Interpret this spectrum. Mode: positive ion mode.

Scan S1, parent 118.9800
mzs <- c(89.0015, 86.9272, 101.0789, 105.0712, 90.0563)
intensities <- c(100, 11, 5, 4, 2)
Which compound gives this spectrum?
Likely inorganic or metal-containing ion. This scan alone may not settle the call. Retention time: 11 s.

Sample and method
Organism: Homo sapiens
Acquired on: LTQ Orbitrap Velos (Thermo Scientific)
Study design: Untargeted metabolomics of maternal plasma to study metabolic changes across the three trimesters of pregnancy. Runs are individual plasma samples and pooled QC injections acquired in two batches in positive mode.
Sample: material: maternal plasma
Project: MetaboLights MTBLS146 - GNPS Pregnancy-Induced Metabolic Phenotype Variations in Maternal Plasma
